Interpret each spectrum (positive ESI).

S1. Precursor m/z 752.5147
321.242 (6) [C20H33O3+]; 277.216 (76) [C18H29O2+]; 275.236 (3); 259.206 (8) [C18H27O+]; 233.190 (49) [C16H25O+]; 221.138 (3); 211.133 (3); 209.117 (8) [C12H17O3+]; 193.122 (3); 191.106 (7) [C12H15O2+]; 177.112 (22) [C8H17O4+]; 175.096 (7) [C8H15O4+]; 167.106 (3); 165.091 (21) [C10H13O2+]; 149.096 (6) [C10H13O+]; 147.080 (16) [C10H11O+]; 133.086 (100) [C6H13O3+]; 131.070 (10) [C6H11O3+]; 121.065 (20) [C8H9O+]; 117.091 (3)
-> Tentatively CC(C)(C)CC(C)(C)c1ccc(OCCOCCOCCOCCOCCOCCOCCOCCOCCOCCOCCOCCO)cc1 or a related isomer (C38H70O13, [M+NH4]+). Confidence 0.51. tR 13.4 min.
Chance of each structure for C38H70O13 [M+NH4]+: CC(C)(C)CC(C)(C)c1ccc(OCCOCCOCCOCCOCCOCCOCCOCCOCCOCCOCCOCCO)cc1 0.42; CCCCCCCCc1ccc(OCCOCCOCCOCCOCCOCCOCCOCCOCCOCCOCCOCCO)cc1 0.17; other 0.41

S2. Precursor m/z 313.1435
285.184 (5); 284.293 (5); 277.216 (14); 271.172 (4); 257.134 (4); 257.114 (5); 229.119 (6); 225.225 (4); 201.127 (5) [C14H17O+]; 191.070 (5) [C11H11O3+]; 190.094 (16); 189.091 (10) [C12H13O2+]; 162.099 (4); 161.096 (5) [C11H13O+]; 151.148 (4); 150.062 (5); 149.096 (11) [C10H13O+]; 149.060 (100) [C9H9O2+]; 149.023 (59) [C8H5O3+]; 145.100 (4); 140.143 (10); 137.133 (4); 137.096 (5) [C9H13O+]; 135.080 (8) [C9H11O+]; 123.117 (9) [C9H15+]; 121.101 (6) [C9H13+]; 121.028 (5) [C7H5O2+]; 114.092 (6); 111.117 (4); 109.101 (7) [C8H13+]; 106.910 (4); 97.101 (6) [C7H13+]; 95.086 (6) [C7H11+]; 91.054 (87) [C7H7+]
-> Tentatively Benzyl butyl phthalate, CCCCOC(=O)c1ccccc1C(=O)OCc1ccccc1 or a related isomer (C19H20O4, [M+H]+). Class: Benzene and substituted derivatives. Confidence 0.69. tR 13.4 min.
Chance of each structure for C19H20O4 [M+H]+: Benzyl butyl phthalate, CCCCOC(=O)c1ccccc1C(=O)OCc1ccccc1 0.69; other 0.31

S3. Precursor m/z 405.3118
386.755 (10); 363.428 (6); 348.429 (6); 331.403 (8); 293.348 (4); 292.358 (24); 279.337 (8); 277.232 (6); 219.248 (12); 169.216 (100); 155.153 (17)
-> Tentative composition C24H41N2O3+. A better scan would help confirm this. Some main peaks are unassigned, so the spectrum may be mixed. tR 13.7 min.

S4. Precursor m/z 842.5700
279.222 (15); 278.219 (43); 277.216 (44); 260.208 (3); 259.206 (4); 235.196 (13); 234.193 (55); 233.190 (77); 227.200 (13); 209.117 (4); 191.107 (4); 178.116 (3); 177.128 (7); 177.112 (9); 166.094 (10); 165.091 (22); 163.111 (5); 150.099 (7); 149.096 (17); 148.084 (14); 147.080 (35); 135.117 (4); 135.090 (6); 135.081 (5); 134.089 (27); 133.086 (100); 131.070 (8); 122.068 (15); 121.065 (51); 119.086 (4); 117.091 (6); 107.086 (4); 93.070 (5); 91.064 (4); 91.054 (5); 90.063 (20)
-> Tentative composition C42H82NO15+. What was isolated is the M+2 isotope of that ion. Confidence 0.71. tR 13.2 min.

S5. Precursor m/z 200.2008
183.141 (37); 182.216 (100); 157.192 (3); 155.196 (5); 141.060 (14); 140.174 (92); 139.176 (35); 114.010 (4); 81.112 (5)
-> Tentative composition C12H26NO+. A better scan would help confirm this. Some main peaks are unassigned, so the spectrum may be mixed. tR 13.9 min.

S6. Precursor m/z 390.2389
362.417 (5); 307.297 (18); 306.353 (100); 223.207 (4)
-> Tentative composition C21H32N3O4+. A better scan would help confirm this. Some main peaks are unassigned, so the spectrum may be mixed. tR 13.3 min.

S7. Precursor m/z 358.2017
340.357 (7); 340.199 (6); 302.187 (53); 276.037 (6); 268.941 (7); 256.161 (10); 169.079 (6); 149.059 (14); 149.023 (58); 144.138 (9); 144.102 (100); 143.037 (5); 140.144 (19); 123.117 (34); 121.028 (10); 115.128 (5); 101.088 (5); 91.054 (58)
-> Candidate ion formulas, none certain: C21H28NO4+ (score 0.58, explains 73%). Under C21H28NO4+: fragment formulas: 149.059 C9H9O2+, 149.023 C8H5O3+, 123.117 C9H15+, 121.028 C7H5O2+, 91.054 C7H7+. tR 13.5 min.

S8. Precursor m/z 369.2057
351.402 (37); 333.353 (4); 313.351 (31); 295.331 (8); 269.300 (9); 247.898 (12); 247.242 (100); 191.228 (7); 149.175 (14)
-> The ion is C23H29O4+. A better scan would help confirm this. Some main peaks are unassigned, so the spectrum may be mixed. tR 13.9 min.

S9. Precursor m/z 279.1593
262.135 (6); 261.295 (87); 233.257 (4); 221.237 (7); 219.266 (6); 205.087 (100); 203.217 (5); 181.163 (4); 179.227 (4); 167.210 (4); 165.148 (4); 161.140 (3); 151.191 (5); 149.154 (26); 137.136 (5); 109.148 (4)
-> Tentative composition C16H23O4+. A better scan would help confirm this. Some main peaks are unassigned, so the spectrum may be mixed. tR 13.4 min.

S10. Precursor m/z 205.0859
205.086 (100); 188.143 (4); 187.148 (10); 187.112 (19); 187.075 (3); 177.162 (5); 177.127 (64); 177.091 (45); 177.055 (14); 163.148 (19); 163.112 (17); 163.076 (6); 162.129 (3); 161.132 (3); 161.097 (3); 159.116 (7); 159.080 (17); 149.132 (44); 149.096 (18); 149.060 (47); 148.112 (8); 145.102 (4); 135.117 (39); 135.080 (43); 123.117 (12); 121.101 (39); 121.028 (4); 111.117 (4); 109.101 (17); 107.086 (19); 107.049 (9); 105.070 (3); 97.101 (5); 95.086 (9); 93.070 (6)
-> Tentative composition C12H13O3+. tR 13.5 min.

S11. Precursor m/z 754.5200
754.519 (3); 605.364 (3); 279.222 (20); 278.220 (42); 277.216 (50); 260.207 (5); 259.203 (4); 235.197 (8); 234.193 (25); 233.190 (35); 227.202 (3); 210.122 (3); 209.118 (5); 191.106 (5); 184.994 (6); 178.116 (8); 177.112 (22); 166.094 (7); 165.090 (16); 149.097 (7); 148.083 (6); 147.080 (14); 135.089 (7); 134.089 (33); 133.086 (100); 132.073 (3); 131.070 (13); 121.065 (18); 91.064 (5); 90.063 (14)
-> Tentative composition C38H74NO13+. What was isolated is the M+2 isotope of that ion. Confidence 0.70. tR 13.5 min.

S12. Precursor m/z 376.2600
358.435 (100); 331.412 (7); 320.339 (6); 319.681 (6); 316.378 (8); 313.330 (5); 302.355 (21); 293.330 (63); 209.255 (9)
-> Tentative composition C21H34N3O3+. A better scan would help confirm this. tR 13.5 min.

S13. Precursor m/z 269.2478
269.246 (25) [C17H33O2+ (precursor)]; 251.237 (5) [C17H31O+ (loss of H2O)]; 251.200 (43); 251.143 (9); 233.226 (31) [C17H29+ (loss of 2 H2O)]; 223.205 (20) [C15H27O+ (loss of C2H6O)]; 223.112 (5); 205.195 (6) [C15H25+ (loss of C2H8O2)]; 193.195 (13) [C14H25+ (loss of C3H8O2)]; 191.179 (44) [C14H23+ (loss of C3H10O2)]; 191.107 (31); 178.099 (5); 177.164 (20); 165.164 (10) [C12H21+]; 163.148 (30); 163.112 (8); 155.143 (18) [C10H19O+]; 151.148 (18) [C11H19+]; 151.075 (7); 149.132 (34); 149.096 (9); 149.060 (37); 147.080 (100); 137.132 (51) [C10H17+]; 135.117 (20) [C10H15+]; 127.112 (31) [C8H15O+]; 125.096 (6) [C8H13O+]; 123.117 (77) [C9H15+]; 121.101 (19) [C9H13+]; 119.086 (41) [C9H11+]; 111.117 (27) [C8H15+]; 109.101 (96) [C8H13+]; 107.085 (12) [C8H11+]; 97.101 (20) [C7H13+]; 95.086 (37) [C7H11+]; 91.054 (61) [C7H7+]
-> Ion C17H33O2+, likely [M+H]+ of C17H32O2; structure open. A better scan would help confirm this. Confidence 0.74. tR 13.7 min.

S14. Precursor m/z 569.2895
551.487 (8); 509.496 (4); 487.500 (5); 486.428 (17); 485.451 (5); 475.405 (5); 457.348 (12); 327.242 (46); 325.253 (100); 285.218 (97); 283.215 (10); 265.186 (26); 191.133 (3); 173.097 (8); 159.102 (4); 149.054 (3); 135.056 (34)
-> Tentative composition C36H41O6+. A better scan would help confirm this. Some main peaks are unassigned, so the spectrum may be mixed. tR 13.2 min.

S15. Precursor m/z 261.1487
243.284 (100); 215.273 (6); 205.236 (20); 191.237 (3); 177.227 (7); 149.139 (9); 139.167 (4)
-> The ion is C16H21O3+. A better scan would help confirm this. Some main peaks are unassigned, so the spectrum may be mixed. tR 13.3 min.

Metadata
Organism: Homo sapiens
Acquired on: LTQ Orbitrap Velos
Study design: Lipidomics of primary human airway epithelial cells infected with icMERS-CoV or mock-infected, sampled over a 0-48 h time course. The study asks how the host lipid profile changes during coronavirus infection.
Sample metadata: method: lipidomics LC-MS/MS positive mode, HSS T3 column, LTQ Orbitrap Velos; time: 48 h; material: primary human airway epithelial cells; treatment: icMERS-CoV infection
Dataset: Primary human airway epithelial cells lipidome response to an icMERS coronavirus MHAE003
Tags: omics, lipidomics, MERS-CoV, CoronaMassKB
